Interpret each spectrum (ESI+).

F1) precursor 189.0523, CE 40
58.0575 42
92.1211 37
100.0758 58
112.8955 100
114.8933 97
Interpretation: Ion formula C6H14KO4+; adduct and structure open. Another ion of the same compound would help confirm this. Some main peaks are unassigned, so the spectrum may be mixed. tR 276 s.

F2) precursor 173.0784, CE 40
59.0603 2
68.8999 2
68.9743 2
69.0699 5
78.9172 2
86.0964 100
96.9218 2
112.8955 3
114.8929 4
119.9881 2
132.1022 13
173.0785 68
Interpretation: No annotation. tR 267 s.

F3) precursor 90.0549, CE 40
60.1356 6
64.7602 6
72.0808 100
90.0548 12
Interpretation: Ion formula C3H8NO2+; adduct and structure open. A better scan would help confirm this. Some main peaks are unassigned, so the spectrum may be mixed. tR 278 s.

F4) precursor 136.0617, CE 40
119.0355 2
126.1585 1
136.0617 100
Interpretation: Ion formula C5H6N5+; adduct and structure open. A better scan would help confirm this. (p = 0.98). tR 309 s.
Annotated peaks: m/z 119.0355 C5H3N4+ loss of NH3; m/z 136.0617 precursor

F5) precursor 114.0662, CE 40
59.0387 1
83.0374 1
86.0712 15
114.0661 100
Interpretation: C4H8N3O+; most likely C4H7N3O as [M+H]+. No structure assigned. (p = 0.80). tR 299 s.
Annotated peaks: m/z 86.0712 C3H8N3+ loss of CO; m/z 114.0661 precursor
Possible structures for C4H7N3O [M+H]+ (probability): Creatinine, CN1CC(=O)NC1=N (0.11); other (0.89)

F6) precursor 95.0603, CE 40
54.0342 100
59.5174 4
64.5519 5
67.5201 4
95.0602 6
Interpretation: Ion formula C5H7N2+; adduct and structure open. A better scan would help confirm this. (p = 0.97). tR 272 s.
Annotated peaks: m/z 54.0342 C3H4N+ loss of C2H3N; m/z 95.0602 precursor

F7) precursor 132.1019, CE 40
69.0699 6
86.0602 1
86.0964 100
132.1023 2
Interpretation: Tentatively Isoleucine, CCC(C)C(N)C(=O)O or a related isomer (C6H13NO2, [M+H]+). Likely class: Carboxylic acids and derivatives. (p = 0.53). tR 270 s.
Annotated peaks: m/z 69.0699 C5H9+ loss of CH5NO2; m/z 86.0964 C5H12N+ loss of CH2O2; m/z 132.1023 precursor
Possible structures for C6H13NO2 [M+H]+ (probability): Isoleucine, CCC(C)C(N)C(=O)O (0.53); Leucine, CC(C)CC(N)C(=O)O (0.09); Norleucine, CCCCC(N)C(=O)O (0.03); other (0.35)

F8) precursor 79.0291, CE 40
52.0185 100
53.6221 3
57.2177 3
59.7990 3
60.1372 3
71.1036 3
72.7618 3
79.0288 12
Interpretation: C4H3N2+; most likely C4H2N2 as [M+H]+. No structure assigned. A better scan would help confirm this. (p = 0.75). tR 270 s.
Annotated peaks: m/z 52.0185 C3H2N+ loss of HCN; m/z 79.0288 precursor
Possible structures for C4H2N2 [M+H]+ (probability): fumaronitrile, N#CC=CC#N (0.11); other (0.89)

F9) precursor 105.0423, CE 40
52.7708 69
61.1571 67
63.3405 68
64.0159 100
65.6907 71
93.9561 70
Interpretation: Ion formula C4H6N2Na+; adduct and structure open. Another ion of the same compound would help confirm this. Some main peaks are unassigned, so the spectrum may be mixed. tR 270 s.

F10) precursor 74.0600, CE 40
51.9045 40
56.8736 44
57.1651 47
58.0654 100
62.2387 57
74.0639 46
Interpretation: Ion formula C3H8NO+; adduct and structure open. A better scan would help confirm this. Some main peaks are unassigned, so the spectrum may be mixed. tR 278 s.

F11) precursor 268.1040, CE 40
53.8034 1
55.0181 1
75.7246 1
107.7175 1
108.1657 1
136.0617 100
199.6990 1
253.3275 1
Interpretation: Ion formula C10H14N5O4+; adduct and structure open. A better scan would help confirm this. (p = 0.96). tR 294 s.
Annotated peaks: m/z 136.0617 C5H6N5+ loss of C5H8O4
Possible structures for C10H13N5O4 [M+H]+ (probability): 2-(hydroxymethyl)-5-(2-imino-1H-purin-9-yl)oxolane-3,4-diol, N=c1nc2c(c[nH]1)ncn2C1OC(CO)C(O)C1O (0.11); Adenosine, Nc1ncnc2c1ncn2C1OC(CO)C(O)C1O (0.04); other (0.85)

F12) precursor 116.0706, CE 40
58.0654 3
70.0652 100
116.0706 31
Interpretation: [M+H]+ of C5H9NO2; best candidate, uncertain: Proline, O=C(O)C1CCCN1. Likely class: Carboxylic acids and derivatives. (p = 0.61). tR 280 s.
Annotated peaks: m/z 70.0652 C4H8N+ loss of CH2O2; m/z 116.0706 precursor
Possible structures for C5H9NO2 [M+H]+ (probability): Proline, O=C(O)C1CCCN1 (0.61); other (0.39)

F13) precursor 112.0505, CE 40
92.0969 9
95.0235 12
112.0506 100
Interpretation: C4H6N3O+; most likely C4H5N3O as [M+H]+. No structure assigned. A better scan would help confirm this. (p = 0.80). tR 301 s.
Annotated peaks: m/z 95.0235 C4H3N2O+ loss of NH3; m/z 112.0506 precursor
Possible structures for C4H5N3O [M+H]+ (probability): Cytosine, N=c1ccnc(O)[nH]1 (0.22); other (0.78)

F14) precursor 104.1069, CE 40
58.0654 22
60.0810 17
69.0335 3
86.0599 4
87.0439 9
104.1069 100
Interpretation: [M]+ of C5H14NO; best candidate, uncertain: Choline, C[N+](C)(C)CCO. Likely class: Organonitrogen compounds. (p = 0.59). tR 286 s.
Annotated peaks: m/z 58.0654 C3H8N+ loss of C2H6O; m/z 60.0810 C3H10N+ loss of C2H4O; m/z 104.1069 precursor
Possible structures for C5H14NO [M]+ (probability): Choline, C[N+](C)(C)CCO (0.59); other (0.41)

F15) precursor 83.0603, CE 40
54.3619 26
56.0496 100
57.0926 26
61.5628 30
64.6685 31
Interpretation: Ion formula C4H7N2+; adduct and structure open. A better scan would help confirm this. Some main peaks are unassigned, so the spectrum may be mixed. tR 282 s.

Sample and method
Source: Homo sapiens
MS platform: Thermo Q Exactive Plus Orbitrap
Preparation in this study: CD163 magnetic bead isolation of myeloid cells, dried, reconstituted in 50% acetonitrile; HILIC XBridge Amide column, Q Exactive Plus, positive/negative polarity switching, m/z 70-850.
Material: peripheral blood myeloid cells
Clinical group: glioblastoma
Sample metadata: chromatography: HILIC; Water''s Xbridge amide (100 x 3mm, 3.5 um); treatment: PBMC
Dataset: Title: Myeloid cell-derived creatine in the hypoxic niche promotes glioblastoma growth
